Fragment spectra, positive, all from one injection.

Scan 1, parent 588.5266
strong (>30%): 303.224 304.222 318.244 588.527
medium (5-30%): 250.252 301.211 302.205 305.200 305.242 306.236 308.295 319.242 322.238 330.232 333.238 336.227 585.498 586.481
Best ion formula, uncertain: C36H71NNaO3+. This ion alone may not settle the call. Elutes at 10.0 min.

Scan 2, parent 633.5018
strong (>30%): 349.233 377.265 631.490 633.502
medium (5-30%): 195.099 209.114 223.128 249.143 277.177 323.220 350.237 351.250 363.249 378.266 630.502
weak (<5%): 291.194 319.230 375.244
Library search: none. Candidate ion formulas, none certain: C34H69N2O8+ 0.28. Elutes at 9.3 min.

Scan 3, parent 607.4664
strong (>30%): 323.190 325.213 327.230 329.242 [C20H34NaO2+] 604.496 605.453 607.466 [C38H64NaO4+ (precursor)]
medium (5-30%): 239.089 261.180 [C15H26NaO2+] 279.228 [C16H32NaO2+] 301.215 319.217 321.237 [C18H34NaO3+] 324.184 328.229 330.254 347.229 348.258
C38H64NaO4+; most likely C38H64O4 as [M+Na]+. No structure assigned. A better scan would help confirm this. Elutes at 9.7 min.
Chance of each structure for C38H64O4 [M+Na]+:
  CCC=CCC=CCC=CCC=CCC=CCCCC(=O)OC(CCCCCC)CCCCCCCCCCC(=O)O, p=5%
  CCC=CCC=CCC=CCC=CCC=CCCCC(=O)OC(CCCCCCCCC)CCCCCCCC(=O)O, p=5%
  CCC=CCC=CCC=CCC=CCC=CCCCC(=O)OC(CCCCCCCCCCCCCCC)CC(=O)O, p=4%
  CCC=CCC=CCC=CCC=CCC=CCCCC(=O)OC(CCCCCCCCCCC)CCCCCC(=O)O, p=3%
  CCC=CCC=CCC=CCC=CCC=CCCCC(=O)OC(CCCCCCCCCC)CCCCCCC(=O)O, p=3%
  something else, p=80%

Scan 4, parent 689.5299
strong (>30%): 689.530 [C40H74NaO7+ (precursor)]
medium (5-30%): 225.108 [C10H18NaO4+] 239.125 345.237 [C20H34NaO3+] 405.257 [C22H38NaO5+] 531.398 [C31H56NaO5+] 532.404 686.512 687.511
weak (<5%): 363.252 379.247 381.253 403.241 [C22H36NaO5+] 406.262 407.274 473.388 487.405 545.413 [C32H58NaO5+]
The ion is C40H74NaO7+. A better scan would help confirm this. Elutes at 9.3 min.

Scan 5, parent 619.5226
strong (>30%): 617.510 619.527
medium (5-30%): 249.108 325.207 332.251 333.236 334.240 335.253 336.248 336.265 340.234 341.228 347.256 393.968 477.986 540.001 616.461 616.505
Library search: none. Candidate ion formulas, none certain: C34H71N2O7+ 0.13. Elutes at 10.3 min.

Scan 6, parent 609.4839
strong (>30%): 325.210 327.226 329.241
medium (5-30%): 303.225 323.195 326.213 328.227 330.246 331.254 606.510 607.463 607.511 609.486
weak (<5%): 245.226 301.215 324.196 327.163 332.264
Best ion formula, uncertain: C38H66NaO4+. This ion alone may not settle the call. Some main peaks are unassigned, so the spectrum may be mixed. Elutes at 10.0 min.

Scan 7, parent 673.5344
strong (>30%): 391.279 [C22H40NaO4+] 673.535 [C40H74NaO6+ (precursor)]
medium (5-30%): 223.131 291.156 323.190 389.264 [C22H38NaO4+] 390.266 392.284 671.520
weak (<5%): 263.158 277.139 [C14H22NaO4+] 291.187 305.170 [C16H26NaO4+] 327.223 331.227 [C21H31O3+] 345.238 347.253 [C20H36NaO3+] 363.248 [C20H36NaO4+]
Best ion formula, uncertain: C40H74NaO6+. A better scan would help confirm this. Elutes at 9.6 min.

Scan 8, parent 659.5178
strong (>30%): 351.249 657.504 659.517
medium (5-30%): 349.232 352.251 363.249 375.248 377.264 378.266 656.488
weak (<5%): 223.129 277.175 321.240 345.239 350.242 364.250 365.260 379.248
The ion is C39H72NaO6+. A better scan would help confirm this. Elutes at 9.3 min.

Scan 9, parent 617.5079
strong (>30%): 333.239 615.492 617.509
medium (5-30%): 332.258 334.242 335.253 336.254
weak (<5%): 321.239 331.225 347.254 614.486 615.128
Best ion formula, uncertain: C37H70NaO5+. Elutes at 9.8 min.

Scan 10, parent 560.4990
strong (>30%): 264.267 560.503 [C34H67NNaO3+ (precursor)]
medium (5-30%): 191.029 252.272 282.272 303.230 305.216 306.282 557.445 558.448
weak (<5%): 250.179 276.181 276.207 277.216 [C18H29O2+] 280.259 [C16H35NNaO+] 298.270 304.231 558.389
Tentatively the lipid Cer 34:1;O2 (C34H67NO3, [M+Na]+). This ion alone may not settle the call. Elutes at 9.4 min.

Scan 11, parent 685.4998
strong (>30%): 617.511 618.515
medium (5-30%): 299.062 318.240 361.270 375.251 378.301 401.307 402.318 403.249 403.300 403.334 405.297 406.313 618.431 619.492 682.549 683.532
Likely inorganic or metal-containing ion. A better scan would help confirm this. Elutes at 10.4 min.

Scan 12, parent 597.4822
strong (>30%): 315.227 [C19H32NaO2+]
medium (5-30%): 303.224 316.231 317.243 [C19H34NaO2+] 318.245 329.242 [C20H34NaO2+] 597.482 [C37H66NaO4+ (precursor)]
weak (<5%): 95.087 [C7H11+] 243.203 293.244 305.246
C37H66NaO4+; most likely C37H66O4 as [M+Na]+. No structure assigned. Elutes at 10.2 min.
Chance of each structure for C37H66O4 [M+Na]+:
  8-[(Z)-octadec-9-enoyl]oxynonadeca-9,12-dienoic acid, CCCCCCC=CCC=CC(CCCCCCC(=O)O)OC(=O)CCCCCCCC=CCCCCCCCC, p=23%
  8-[(9Z,12Z)-nonadeca-9,12-dienoyl]oxyoctadec-9-enoic acid, CCCCCCC=CCC=CCCCCCCCC(=O)OC(C=CCCCCCCCC)CCCCCCC(=O)O, p=3%
  something else, p=74%

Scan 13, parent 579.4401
strong (>30%): 211.093 [C9H16NaO4+] 579.439 [C36H60NaO4+ (precursor)]
medium (5-30%): 180.100 211.039 212.097 252.266 264.270 265.266 296.276 577.477
weak (<5%): 149.140 161.131 208.121 257.225 282.256 283.273 298.249 577.512
C36H60NaO4+; most likely C36H60O4 as [M+Na]+. No structure assigned. Class: Steroids and steroid derivatives. A better scan would help confirm this. Elutes at 10.6 min.
Chance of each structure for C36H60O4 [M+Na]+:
  CC(C)CCCC(C)C1CCC2C3CC=C4CC(OC(=O)CCCCCCCC(=O)O)CCC4(C)C3CCC12C, p=33%
  COC(=O)CC(CC(C)C)C(=O)OC1CCC2(C)C(=CCC3C2CCC2(C)C(C(C)CCCC(C)C)CCC32)C1, p=5%
  something else, p=62%

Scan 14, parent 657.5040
strong (>30%): 377.263 [C21H38NaO4+] 657.503 [C39H70NaO6+ (precursor)]
medium (5-30%): 223.129 [C11H20NaO3+] 277.176 [C15H26NaO3+] 349.233 [C19H34NaO4+] 351.246 363.246 375.248 [C21H36NaO4+] 378.267 655.487
weak (<5%): 224.129 278.177 303.224 319.223 [C18H32NaO3+] 347.225 350.228 373.234 379.269
Best ion formula, uncertain: C39H70NaO6+. Elutes at 9.3 min.

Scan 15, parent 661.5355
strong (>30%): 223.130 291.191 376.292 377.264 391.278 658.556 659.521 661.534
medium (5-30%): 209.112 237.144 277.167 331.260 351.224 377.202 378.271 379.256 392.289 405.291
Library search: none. Candidate ion formulas, none certain: C36H73N2O8+ 0.14. Elutes at 10.0 min.

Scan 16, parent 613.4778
strong (>30%): 332.255 333.239 [C21H33O3+] 613.477 [C39H65O5+ (precursor)]
medium (5-30%): 331.224 [C21H31O3+] 334.238 335.259 [C21H35O3+] 611.484 611.518
weak (<5%): 305.217 321.242 329.202 330.240 333.139 347.236 347.257 355.064 610.463 610.509
Best ion formula, uncertain: C39H65O5+. Elutes at 9.8 min.

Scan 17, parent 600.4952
strong (>30%): 318.241 [C20H32NO2+]
medium (5-30%): 290.211 [C18H28NO2+] 319.243 336.251 [C20H34NO3+]
weak (<5%): 190.124 272.200 [C18H26NO+] 320.246 337.255 345.236 347.253 600.493 [C38H66NO4+ (precursor)]
Best ion formula, uncertain: C38H66NO4+. Elutes at 9.7 min.

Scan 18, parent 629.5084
strong (>30%): 321.238 [C18H34NaO3+] 345.238 [C20H34NaO3+] 627.492 629.508 [C38H70NaO5+ (precursor)]
medium (5-30%): 317.207 [C18H30NaO3+] 318.212 319.221 [C18H32NaO3+] 322.241 331.258 [C20H36NaO2+] 343.218 346.241 347.252 [C20H36NaO3+] 349.270 [C20H38NaO3+] 626.482
weak (<5%): 303.228 [C18H32NaO2+] 320.227 323.220 350.274
Best ion formula, uncertain: C38H70NaO5+. A better scan would help confirm this. Elutes at 9.5 min.

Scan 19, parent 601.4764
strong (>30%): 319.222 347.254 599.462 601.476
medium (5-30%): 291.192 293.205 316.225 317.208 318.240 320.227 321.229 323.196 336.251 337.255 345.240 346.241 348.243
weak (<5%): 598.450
Best ion formula, uncertain: C38H65O5+. A better scan would help confirm this. Elutes at 9.3 min.

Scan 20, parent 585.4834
strong (>30%): 303.227 [C18H32NaO2+] 331.258 [C20H36NaO2+]
medium (5-30%): 277.212 [C16H30NaO2+] 304.232 305.240 332.263 585.480
weak (<5%): 333.265
C36H66NaO4+; most likely C36H66O4 as [M+Na]+. No structure assigned. Class: Fatty Acyls. Elutes at 10.4 min.
Chance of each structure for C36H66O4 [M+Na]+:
  8-[(11Z,14Z)-icosa-11,14-dienoyl]oxyhexadecanoic acid, CCCCCC=CCC=CCCCCCCCCCC(=O)OC(CCCCCCCC)CCCCCCC(=O)O, p=7%
  10-[(11Z,14Z)-icosa-11,14-dienoyl]oxyhexadecanoic acid, CCCCCC=CCC=CCCCCCCCCCC(=O)OC(CCCCCC)CCCCCCCCC(=O)O, p=5%
  [(Z)-octadec-9-enoyl] (Z)-octadec-9-eneperoxoate, CCCCCCCCC=CCCCCCCCC(=O)OOC(=O)CCCCCCCC=CCCCCCCCC, p=5%
  9-[(11Z,14Z)-icosa-11,14-dienoyl]oxyhexadecanoic acid, CCCCCC=CCC=CCCCCCCCCCC(=O)OC(CCCCCCC)CCCCCCCC(=O)O, p=4%
  something else, p=79%

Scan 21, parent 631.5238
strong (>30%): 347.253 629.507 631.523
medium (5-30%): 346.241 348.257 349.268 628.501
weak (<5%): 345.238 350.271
Likely inorganic or metal-containing ion. A better scan would help confirm this. Elutes at 9.9 min.

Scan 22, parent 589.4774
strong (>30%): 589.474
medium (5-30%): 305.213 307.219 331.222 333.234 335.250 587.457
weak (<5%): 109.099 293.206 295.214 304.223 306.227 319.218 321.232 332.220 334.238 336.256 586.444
The ion is C35H66NaO5+. A better scan would help confirm this. Elutes at 9.3 min.

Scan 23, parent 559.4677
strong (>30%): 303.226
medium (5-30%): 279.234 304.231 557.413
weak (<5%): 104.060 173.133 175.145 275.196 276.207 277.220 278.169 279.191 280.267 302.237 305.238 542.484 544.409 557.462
Best ion formula, uncertain: C36H63O4+. A better scan would help confirm this. Some main peaks are unassigned, so the spectrum may be mixed. Elutes at 9.9 min.

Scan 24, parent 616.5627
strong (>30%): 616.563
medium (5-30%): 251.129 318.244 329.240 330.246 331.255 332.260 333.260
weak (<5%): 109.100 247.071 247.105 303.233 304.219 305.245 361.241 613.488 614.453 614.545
Best ion formula, uncertain: C40H74NO3+. A better scan would help confirm this. Elutes at 10.6 min.

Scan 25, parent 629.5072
strong (>30%): 347.255 629.510 [C38H70NaO5+ (precursor)]
medium (5-30%): 345.237 [C20H34NaO3+] 346.247 348.256 349.270
weak (<5%): 318.241 349.208 375.296 626.541 627.446 627.507
Best ion formula, uncertain: C38H70NaO5+. Elutes at 10.5 min.

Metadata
Source given for the study: animalia
Mass spectrometer: maXis
Preparation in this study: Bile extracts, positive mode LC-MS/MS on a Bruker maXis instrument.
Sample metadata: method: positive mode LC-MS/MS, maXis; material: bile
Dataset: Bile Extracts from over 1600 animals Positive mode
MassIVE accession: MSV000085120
